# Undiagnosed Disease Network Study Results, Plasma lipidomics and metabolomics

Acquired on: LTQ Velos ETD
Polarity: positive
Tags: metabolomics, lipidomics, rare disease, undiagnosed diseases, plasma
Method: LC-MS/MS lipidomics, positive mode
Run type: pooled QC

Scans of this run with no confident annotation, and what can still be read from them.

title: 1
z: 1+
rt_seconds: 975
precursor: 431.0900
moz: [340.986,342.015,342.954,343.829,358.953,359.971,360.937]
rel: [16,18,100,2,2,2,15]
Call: Reads as inorganic or metal-containing ion. A better scan would help confirm this. Confidence 0.78.

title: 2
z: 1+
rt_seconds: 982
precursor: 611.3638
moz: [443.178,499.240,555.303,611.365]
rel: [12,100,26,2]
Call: Ion formula probably C40H52O3P+. Class: Benzene and substituted derivatives. Confidence 0.66.
Fragment ions: 443.178: C28H28O3P+ | 499.240: C32H36O3P+ | 555.303: C36H44O3P+ | 611.365: C40H52O3P+ (precursor)
Candidates for C40H51O3P [M+H]+, with the chance of each: CC(C)(C)c1ccc(OP(Oc2ccc(-c3ccccc3)cc2)Oc2ccc(C(C)(C)C)cc2C(C)(C)C)c(C(C)(C)C)c1 (in silico) 10% | other 90%

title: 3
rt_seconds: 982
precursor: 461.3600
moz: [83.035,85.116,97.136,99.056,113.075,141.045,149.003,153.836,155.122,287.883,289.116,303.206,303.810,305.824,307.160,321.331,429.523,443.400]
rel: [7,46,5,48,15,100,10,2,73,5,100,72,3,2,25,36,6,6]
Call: Ion formula probably C29H49O4+. A better scan would help confirm this. Much of the strong signal is not assigned to this ion.

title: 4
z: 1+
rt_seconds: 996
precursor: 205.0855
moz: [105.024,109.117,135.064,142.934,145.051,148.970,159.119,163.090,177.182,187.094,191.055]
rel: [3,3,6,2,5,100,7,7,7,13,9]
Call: Ion formula probably C12H13O3+. A better scan would help confirm this. Much of the strong signal is not assigned to this ion.

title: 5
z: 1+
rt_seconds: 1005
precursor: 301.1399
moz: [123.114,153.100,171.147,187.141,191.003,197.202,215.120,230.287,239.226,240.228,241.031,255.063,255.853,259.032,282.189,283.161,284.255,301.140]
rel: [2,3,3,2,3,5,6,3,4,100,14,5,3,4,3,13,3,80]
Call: Composition C16H22NaO4+; not identified further. Another ion of the same compound would help confirm this.

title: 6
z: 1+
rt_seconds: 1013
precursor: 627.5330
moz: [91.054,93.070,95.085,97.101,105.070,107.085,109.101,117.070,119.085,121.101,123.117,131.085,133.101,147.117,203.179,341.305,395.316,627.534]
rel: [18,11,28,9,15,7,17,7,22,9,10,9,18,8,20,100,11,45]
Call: Ion formula probably C41H71O4+.
Fragment ions: 91.054: C7H7+ | 93.070: C7H9+ | 95.085: C7H11+ | 97.101: C7H13+ | 105.070: C8H9+ | 107.085: C8H11+ | 109.101: C8H13+ | 117.070: C9H9+ | 119.085: C9H11+ | 121.101: C9H13+ | 123.117: C9H15+ | 131.085: C10H11+ | 133.101: C10H13+ | 147.117: C11H15+ | 203.179: C15H23+ | 341.305: C21H41O3+ | 395.316: C24H43O4+ | 627.534: C41H71O4+ (precursor)

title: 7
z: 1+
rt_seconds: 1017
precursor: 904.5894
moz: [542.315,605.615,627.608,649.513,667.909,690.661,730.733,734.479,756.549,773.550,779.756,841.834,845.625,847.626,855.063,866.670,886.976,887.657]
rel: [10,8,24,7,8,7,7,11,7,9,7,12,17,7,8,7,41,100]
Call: Ion formula probably C47H87NO13P+. Much of the strong signal is not assigned to this ion.

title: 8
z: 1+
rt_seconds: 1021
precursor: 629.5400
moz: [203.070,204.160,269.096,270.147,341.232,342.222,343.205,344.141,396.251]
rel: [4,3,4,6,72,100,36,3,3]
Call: Ion formula probably C41H71O4+. The selected precursor is its M+2 isotope peak.

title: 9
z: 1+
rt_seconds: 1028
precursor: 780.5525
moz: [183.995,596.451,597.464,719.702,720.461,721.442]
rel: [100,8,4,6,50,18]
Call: C44H79NO8P+; most likely C44H78NO8P as [M+H]+. No structure assigned. Confidence 0.77.

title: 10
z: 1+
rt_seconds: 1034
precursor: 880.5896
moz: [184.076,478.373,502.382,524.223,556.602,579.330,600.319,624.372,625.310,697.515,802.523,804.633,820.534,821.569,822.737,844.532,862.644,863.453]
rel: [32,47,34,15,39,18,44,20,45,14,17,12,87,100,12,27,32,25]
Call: Ion formula probably C45H87NO13P+. A better scan would help confirm this.

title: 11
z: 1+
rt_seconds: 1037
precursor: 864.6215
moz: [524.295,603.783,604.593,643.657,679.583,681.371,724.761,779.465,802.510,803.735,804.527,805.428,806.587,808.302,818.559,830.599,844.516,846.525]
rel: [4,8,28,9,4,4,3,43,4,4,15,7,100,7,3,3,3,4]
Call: Ion formula probably C46H90NO11S+.

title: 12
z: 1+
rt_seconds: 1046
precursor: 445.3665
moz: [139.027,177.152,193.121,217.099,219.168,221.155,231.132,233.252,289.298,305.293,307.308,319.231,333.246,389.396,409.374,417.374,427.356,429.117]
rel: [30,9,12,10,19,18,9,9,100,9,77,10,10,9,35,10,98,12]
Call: C29H49O3+; most likely C29H48O3 as [M+H]+. No structure assigned. Much of the strong signal is not assigned to this ion.

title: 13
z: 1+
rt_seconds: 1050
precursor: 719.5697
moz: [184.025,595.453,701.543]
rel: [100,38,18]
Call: Ion formula probably C39H80N2O7P+. A better scan would help confirm this.

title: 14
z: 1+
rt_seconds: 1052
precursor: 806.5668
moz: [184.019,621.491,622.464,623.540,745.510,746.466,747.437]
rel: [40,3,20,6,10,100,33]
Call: Ion formula probably C46H81NO8P+. A better scan would help confirm this. Much of the strong signal is not assigned to this ion.

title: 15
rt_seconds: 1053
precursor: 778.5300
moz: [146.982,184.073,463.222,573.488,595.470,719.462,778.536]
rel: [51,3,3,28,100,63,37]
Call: Ion formula probably C42H78NNaO8P+. Confidence 0.51.
Fragment ions: 146.982: C2H5NaO4P+ | 573.488: C37H65O4+ | 719.462: C39H69NaO8P+ | 778.536: C42H78NNaO8P+ (precursor)

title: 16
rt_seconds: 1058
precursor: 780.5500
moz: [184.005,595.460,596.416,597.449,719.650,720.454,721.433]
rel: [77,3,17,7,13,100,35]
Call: Composition C44H79NO8P+; not identified further. A better scan would help confirm this. Much of the strong signal is not assigned to this ion.

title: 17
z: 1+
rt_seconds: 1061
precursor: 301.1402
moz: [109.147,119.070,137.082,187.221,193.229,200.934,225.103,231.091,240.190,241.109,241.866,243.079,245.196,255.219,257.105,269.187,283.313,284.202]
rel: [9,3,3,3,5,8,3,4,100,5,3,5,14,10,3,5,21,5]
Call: Composition C16H22NaO4+; not identified further. Another ion of the same compound would help confirm this.

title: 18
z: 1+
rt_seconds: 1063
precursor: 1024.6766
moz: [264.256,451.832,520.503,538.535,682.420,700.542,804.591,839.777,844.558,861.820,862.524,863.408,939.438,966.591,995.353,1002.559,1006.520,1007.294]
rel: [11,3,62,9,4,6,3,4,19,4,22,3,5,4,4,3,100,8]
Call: Ion formula probably C52H98NO18+. Much of the strong signal is not assigned to this ion.

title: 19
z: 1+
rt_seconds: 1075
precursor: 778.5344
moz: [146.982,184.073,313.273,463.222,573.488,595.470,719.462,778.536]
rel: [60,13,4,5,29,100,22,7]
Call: Ion formula probably C42H78NNaO8P+. Class: Glycerophospholipids. Confidence 0.51.
Fragment ions: 146.982: C2H5NaO4P+ | 463.222: C23H37NaO6P+ | 573.488: C37H65O4+ | 719.462: C39H69NaO8P+ | 778.536: C42H78NNaO8P+ (precursor)

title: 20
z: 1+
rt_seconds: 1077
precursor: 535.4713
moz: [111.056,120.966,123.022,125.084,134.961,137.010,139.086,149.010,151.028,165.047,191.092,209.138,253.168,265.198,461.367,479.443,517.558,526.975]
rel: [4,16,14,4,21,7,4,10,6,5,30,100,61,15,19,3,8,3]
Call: Composition C34H63O4+; not identified further. A better scan would help confirm this. Much of the strong signal is not assigned to this ion.

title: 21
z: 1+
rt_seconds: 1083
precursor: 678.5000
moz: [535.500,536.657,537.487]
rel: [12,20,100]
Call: Ion formula probably C44H69ClNO2+. A better scan would help confirm this.

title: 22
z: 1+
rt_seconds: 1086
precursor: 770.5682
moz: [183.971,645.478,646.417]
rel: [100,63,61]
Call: Ion formula probably C43H81NO8P+. Much of the strong signal is not assigned to this ion.

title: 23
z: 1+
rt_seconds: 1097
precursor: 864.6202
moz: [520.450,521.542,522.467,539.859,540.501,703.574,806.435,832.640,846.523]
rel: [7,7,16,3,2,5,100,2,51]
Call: Ion formula probably C46H88NO13+. The selected precursor is its M+2 isotope peak.

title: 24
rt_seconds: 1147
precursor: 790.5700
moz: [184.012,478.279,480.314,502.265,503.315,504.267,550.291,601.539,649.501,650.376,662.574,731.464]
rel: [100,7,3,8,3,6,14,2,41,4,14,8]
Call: Ion formula probably C46H81NO7P+. A better scan would help confirm this.

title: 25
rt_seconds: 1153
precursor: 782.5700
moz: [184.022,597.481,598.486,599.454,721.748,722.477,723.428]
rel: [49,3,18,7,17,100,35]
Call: Ion formula probably C44H81NO8P+. A better scan would help confirm this. Much of the strong signal is not assigned to this ion.
